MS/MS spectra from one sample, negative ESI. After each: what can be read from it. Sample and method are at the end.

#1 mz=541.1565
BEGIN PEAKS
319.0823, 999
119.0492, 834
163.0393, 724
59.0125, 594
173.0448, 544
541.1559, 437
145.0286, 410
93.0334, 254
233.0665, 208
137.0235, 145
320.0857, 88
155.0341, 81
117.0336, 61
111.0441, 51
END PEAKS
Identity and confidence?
No confident formula. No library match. Energy setting: 27.5.

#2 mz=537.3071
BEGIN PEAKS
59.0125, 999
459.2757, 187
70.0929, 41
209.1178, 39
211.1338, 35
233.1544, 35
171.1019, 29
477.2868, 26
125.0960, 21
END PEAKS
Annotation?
Tentative composition C29H45O9-. This spectrum alone may not be enough to confirm it. Energy setting: 27.5.

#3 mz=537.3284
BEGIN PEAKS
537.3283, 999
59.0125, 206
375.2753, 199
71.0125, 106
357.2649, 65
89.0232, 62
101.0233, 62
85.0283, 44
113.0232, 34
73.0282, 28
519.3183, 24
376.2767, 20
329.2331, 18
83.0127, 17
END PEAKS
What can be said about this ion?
Neutral losses: H2O to 519.3183, C6H10O5 to 375.2753, C6H12O6 to 357.2649. Candidate ion formulas, none certain: C27H45N4O7- (97% of fragment height). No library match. Energy setting: 27.5.

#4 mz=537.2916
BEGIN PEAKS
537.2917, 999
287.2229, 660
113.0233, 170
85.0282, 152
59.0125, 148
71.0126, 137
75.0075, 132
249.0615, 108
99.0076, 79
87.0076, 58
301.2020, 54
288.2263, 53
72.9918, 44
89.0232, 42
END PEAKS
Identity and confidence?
Candidate ion formulas, none certain: C26H41N4O8- (92% of fragment height). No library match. Energy setting: 27.5.

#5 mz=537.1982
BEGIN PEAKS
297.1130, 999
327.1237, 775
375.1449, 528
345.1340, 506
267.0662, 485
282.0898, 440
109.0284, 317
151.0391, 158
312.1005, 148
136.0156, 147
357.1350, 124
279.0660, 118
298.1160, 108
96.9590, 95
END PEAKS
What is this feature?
Tentatively COc1cc(C2OCC(C(O)c3ccc(OC4OC(CO)C(O)C(O)C4O)c(OC)c3)C2CO)ccc1O or a related isomer (C26H34O12, [M-H]-). Class: Lignan glycosides. Energy setting: 27.5.
Assigned peaks: 267.0662 C16H11O4-; 279.0660 C17H11O4-; 282.0898 C17H14O4-•; 297.1130 C18H17O4-; 312.1005 C18H16O5-•; 327.1237 C19H19O5-; 345.1340 C19H21O6-; 357.1350 C20H21O6-; 375.1449 C20H23O7-
Structure candidates for C26H34O12 [M-H]-, most likely first: COc1cc(C(O)C2COC(c3ccc(OC4OC(CO)C(O)C(O)C4O)c(OC)c3)C2CO)ccc1O: 30%; COc1cc(C2OCC(C(O)c3ccc(OC4OC(CO)C(O)C(O)C4O)c(OC)c3)C2CO)ccc1O: 15%; olivil 4-O-glucopyranoside, COc1cc(CC2(O)COC(c3ccc(OC4OC(CO)C(O)C(O)C4O)c(OC)c3)C2CO)ccc1O: 3%; not listed: 52%

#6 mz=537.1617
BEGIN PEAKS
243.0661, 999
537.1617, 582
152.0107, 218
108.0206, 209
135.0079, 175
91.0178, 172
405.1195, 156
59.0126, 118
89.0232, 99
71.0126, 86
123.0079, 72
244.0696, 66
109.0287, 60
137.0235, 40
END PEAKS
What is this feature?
Neutral losses: C5H8O4 to 405.1195. Fragments with one fitting formula: 108.0206 C4H2N3O-. No confident formula. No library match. Energy setting: 27.5.

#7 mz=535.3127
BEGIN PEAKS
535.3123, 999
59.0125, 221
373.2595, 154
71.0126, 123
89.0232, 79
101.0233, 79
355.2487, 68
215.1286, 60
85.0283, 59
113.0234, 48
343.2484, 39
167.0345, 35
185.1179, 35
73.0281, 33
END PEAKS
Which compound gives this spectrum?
Neutral losses: C6H10O5 to 373.2595, C6H12O6 to 355.2487. Candidate ion formulas, none certain: C27H43N4O7- (90% of fragment height). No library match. Energy setting: 27.5.

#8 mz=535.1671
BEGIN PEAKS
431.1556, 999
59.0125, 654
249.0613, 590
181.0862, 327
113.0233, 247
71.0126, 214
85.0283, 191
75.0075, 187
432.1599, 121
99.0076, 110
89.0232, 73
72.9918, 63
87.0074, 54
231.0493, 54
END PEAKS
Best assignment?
Likely formula C22H32O15 ([M-H]-, ion C22H31O15-). Energy setting: 27.5.
Assigned peaks: 181.0862 C10H13O3-; 249.0613 C9H13O8-; 431.1556 C19H27O11-

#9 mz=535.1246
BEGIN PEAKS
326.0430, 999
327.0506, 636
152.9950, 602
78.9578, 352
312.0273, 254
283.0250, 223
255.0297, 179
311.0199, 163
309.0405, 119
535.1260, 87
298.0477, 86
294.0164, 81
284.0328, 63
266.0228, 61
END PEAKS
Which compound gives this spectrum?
Tentative composition C28H23O11-. Energy setting: 27.5.
Assigned peaks: 309.0405 C17H9O6-; 326.0430 C17H10O7-•; 327.0506 C17H11O7-; 535.1260 precursor

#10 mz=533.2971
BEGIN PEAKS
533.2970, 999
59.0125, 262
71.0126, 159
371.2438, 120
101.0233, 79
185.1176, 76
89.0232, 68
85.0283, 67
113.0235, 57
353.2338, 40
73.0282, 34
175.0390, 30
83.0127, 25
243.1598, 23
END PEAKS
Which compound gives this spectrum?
Neutral losses: C6H10O5 to 371.2438, C6H12O6 to 353.2338. Candidate ion formulas, none certain: C27H41N4O7- (97% of fragment height). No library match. Energy setting: 27.5.

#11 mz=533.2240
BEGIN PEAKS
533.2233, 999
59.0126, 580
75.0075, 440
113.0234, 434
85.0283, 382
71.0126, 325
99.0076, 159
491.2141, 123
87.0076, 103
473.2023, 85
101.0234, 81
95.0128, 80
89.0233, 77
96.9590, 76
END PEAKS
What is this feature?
Neutral losses: C2H2O to 491.2141, C2H4O2 to 473.2023. No confident formula. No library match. Energy setting: 27.5.

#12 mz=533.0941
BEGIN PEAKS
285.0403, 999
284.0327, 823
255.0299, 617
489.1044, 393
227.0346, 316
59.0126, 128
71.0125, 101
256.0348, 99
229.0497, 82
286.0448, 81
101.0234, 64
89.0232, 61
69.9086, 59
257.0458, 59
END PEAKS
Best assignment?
Tentatively UNII-Y21Y84KXUM, O=C(O)CC(=O)OCC1OC(Oc2c(-c3ccc(O)cc3)oc3cc(O)cc(O)c3c2=O)C(O)C(O)C1O or a related isomer (C24H22O14, [M-H]-). Class: Flavonoids. Energy setting: 27.5.
Assigned peaks: 227.0346 C13H7O4-; 257.0458 C14H9O5-; 284.0327 C15H8O6-•; 285.0403 C15H9O6-; 489.1044 C23H21O12- (loss of CO2)
Structure candidates for C24H22O14 [M-H]-, most likely first: UNII-Y21Y84KXUM, O=C(O)CC(=O)OCC1OC(Oc2c(-c3ccc(O)cc3)oc3cc(O)cc(O)c3c2=O)C(O)C(O)C1O: 35%; O=C(O)CC(=O)OC1C(CO)OC(Oc2c(-c3ccc(O)cc3)oc3cc(O)cc(O)c3c2=O)C(O)C1O: 8%; O=C(O)CC(=O)OC1C(O)C(CO)OC(Oc2c(-c3ccc(O)cc3)oc3cc(O)cc(O)c3c2=O)C1O: 7%; not listed: 50%

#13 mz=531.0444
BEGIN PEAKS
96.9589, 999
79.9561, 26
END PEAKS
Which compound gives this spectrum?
Reads as inorganic or metal-containing ion. Energy setting: 27.5.

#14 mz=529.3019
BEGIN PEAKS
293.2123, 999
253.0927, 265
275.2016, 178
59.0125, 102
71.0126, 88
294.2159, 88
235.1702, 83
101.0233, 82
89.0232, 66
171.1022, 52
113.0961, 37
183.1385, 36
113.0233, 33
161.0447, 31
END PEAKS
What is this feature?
A weak lead: MGMG 18:3;O, C27H46O10, [M-H]-. Energy setting: 27.5.
Assigned peaks: 171.1022 C9H15O3-; 235.1702 C15H23O2-; 253.0927 C9H17O8-; 275.2016 C18H27O2-; 293.2123 C18H29O3-

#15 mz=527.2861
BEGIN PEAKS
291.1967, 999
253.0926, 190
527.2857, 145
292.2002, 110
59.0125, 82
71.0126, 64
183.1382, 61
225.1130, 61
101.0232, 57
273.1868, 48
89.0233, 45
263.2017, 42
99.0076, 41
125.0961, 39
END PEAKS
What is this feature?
Likely formula C27H44O10 ([M-H]-, ion C27H43O10-). Class: Fatty Acyls. Energy setting: 27.5.
Assigned peaks: 183.1382 C11H19O2-; 225.1130 C12H17O4-; 253.0926 C9H17O8-; 263.2017 C17H27O2-; 273.1868 C18H25O2-; 291.1967 C18H27O3-; 527.2857 precursor

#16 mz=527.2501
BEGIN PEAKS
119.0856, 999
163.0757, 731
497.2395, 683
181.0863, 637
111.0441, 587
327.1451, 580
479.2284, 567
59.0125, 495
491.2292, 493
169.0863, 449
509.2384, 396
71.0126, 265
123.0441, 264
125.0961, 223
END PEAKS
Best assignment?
Likely formula C26H40O11 ([M-H]-, ion C26H39O11-). Energy setting: 27.5.
Assigned peaks: 163.0757 C10H11O2-; 169.0863 C9H13O3-; 181.0863 C10H13O3-; 327.1451 C16H23O7-; 479.2284 C25H35O9- (loss of CH4O2); 491.2292 C26H35O9- (loss of 2 H2O); 497.2395 C25H37O10- (loss of CH2O); 509.2384 C26H37O10- (loss of H2O)

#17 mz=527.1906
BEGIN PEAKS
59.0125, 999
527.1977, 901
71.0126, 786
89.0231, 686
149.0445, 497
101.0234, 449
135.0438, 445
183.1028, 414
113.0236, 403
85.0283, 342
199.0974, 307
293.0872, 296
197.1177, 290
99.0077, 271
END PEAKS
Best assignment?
No confident formula. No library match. Energy setting: 27.5.

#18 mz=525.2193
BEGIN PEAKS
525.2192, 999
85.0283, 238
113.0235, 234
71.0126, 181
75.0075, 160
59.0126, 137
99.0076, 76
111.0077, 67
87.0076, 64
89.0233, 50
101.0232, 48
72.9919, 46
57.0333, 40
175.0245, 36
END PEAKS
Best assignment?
Candidate ion formulas, none certain: C23H33N4O10- (96% of fragment height). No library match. Energy setting: 27.5.

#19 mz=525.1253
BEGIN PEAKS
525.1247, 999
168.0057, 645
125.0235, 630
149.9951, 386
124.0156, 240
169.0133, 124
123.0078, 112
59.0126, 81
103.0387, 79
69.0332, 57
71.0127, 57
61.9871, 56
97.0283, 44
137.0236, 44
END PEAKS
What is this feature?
Candidate ion formulas, none certain: C24H21N4O10- (96% of fragment height). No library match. Energy setting: 27.5.

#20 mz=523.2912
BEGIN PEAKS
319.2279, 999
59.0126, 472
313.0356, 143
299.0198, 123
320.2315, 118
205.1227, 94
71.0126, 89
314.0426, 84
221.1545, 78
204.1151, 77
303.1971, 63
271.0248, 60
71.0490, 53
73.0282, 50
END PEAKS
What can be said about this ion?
Likely formula C28H44O9 ([M-H]-, ion C28H43O9-). Energy setting: 27.5.
Assigned peaks: 205.1227 C13H17O2-; 221.1545 C14H21O2-; 303.1971 C19H27O3-; 319.2279 C20H31O3-

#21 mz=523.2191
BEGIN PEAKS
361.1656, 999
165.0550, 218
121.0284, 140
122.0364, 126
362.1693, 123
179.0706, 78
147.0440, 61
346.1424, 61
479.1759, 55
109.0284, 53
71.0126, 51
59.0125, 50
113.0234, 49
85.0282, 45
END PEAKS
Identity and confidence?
Neutral losses: C6H10O5 to 361.1656. Fragments with one fitting formula: 122.0364 C5H4N3O-. No confident formula. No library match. Energy setting: 27.5.

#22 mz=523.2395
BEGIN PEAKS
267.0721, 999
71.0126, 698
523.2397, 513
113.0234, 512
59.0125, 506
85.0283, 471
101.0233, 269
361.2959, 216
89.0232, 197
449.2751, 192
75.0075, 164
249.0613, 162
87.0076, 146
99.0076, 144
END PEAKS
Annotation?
Likely formula C23H40O13 ([M-H]-, ion C23H39O13-). Energy setting: 27.5.

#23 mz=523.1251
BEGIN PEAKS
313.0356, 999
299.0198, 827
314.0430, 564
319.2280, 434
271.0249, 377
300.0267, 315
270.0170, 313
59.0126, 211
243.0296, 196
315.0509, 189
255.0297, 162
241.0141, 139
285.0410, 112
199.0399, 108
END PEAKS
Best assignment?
Tentatively Palstatin, COc1cc(C2Oc3cc(-c4cc(=O)c5c(O)cc(O)cc5o4)cc(OC)c3OC2CO)cc(OC)c1O or a related isomer (C27H24O11, [M-H]-). Energy setting: 27.5.
Assigned peaks: 199.0399 C12H7O3-; 243.0296 C13H7O5-; 285.0410 C15H9O6-; 313.0356 C16H9O7-; 314.0430 C16H10O7-•; 315.0509 C16H11O7-
Structure candidates for C27H24O11 [M-H]-, most likely first: Palstatin, COc1cc(C2Oc3cc(-c4cc(=O)c5c(O)cc(O)cc5o4)cc(OC)c3OC2CO)cc(OC)c1O: 15%; not listed: 85%

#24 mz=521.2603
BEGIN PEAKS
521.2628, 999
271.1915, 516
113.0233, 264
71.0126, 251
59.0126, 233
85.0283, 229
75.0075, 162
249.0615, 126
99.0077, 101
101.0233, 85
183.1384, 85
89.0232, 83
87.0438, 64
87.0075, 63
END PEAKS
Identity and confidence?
Tentative composition C24H41O12-. This spectrum alone may not be enough to confirm it. Energy setting: 27.5.

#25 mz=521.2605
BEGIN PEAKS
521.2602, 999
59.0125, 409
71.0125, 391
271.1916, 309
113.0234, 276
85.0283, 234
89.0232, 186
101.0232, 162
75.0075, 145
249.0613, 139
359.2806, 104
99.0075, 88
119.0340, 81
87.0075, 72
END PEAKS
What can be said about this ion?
Tentative composition C24H41O12-. This spectrum alone may not be enough to confirm it. Energy setting: 27.5.

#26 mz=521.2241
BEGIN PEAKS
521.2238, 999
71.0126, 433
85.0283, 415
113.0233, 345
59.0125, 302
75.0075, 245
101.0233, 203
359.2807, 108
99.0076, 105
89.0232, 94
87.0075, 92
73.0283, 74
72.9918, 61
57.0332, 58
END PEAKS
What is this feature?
Likely formula C23H38O13 ([M-H]-, ion C23H37O13-). Energy setting: 27.5.

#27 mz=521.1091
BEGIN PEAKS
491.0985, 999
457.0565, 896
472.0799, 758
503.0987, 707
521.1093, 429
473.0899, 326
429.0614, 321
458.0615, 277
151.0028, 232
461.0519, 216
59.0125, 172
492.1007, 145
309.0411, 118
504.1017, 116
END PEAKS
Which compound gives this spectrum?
Tentative composition C27H21O11-. Energy setting: 27.5.
Assigned peaks: 309.0411 C17H9O6-; 429.0614 C24H13O8- (loss of C3H8O3); 457.0565 C25H13O9- (loss of C2H8O2); 461.0519 C24H13O10- (loss of C3H8O); 472.0799 C26H16O9-•; 491.0985 C26H19O10- (loss of CH2O); 503.0987 C27H19O10- (loss of H2O); 521.1093 precursor

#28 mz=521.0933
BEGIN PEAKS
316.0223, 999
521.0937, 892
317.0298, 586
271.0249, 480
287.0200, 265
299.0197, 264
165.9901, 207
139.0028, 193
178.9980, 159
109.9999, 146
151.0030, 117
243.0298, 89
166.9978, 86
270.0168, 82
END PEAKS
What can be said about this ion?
Tentatively Myricetin 3-(6-acetylgalactoside), CC(=O)OCC1OC(Oc2c(-c3cc(O)c(O)c(O)c3)oc3cc(O)cc(O)c3c2=O)C(O)C(O)C1O or a related isomer (C23H22O14, [M-H]-). Class: Flavonoids. Energy setting: 27.5.
Assigned peaks: 243.0298 C13H7O5-; 316.0223 C15H8O8-•; 317.0298 C15H9O8-; 521.0937 precursor

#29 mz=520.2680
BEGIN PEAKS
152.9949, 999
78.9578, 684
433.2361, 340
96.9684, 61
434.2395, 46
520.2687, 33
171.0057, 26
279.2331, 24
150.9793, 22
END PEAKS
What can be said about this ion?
Tentative composition C24H43NO9P-. This spectrum alone may not be enough to confirm it. Energy setting: 27.5.
Assigned peaks: 152.9949 C3H6O5P-; 433.2361 C21H38O7P- (loss of C3H5NO2); 520.2687 precursor

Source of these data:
Source given for the study: Albizia julibrissin
Mass spectrometer: Q Exactive
Dataset: Reference metabolome of Albizia julibrissin, several tissues, redundant spectra removed
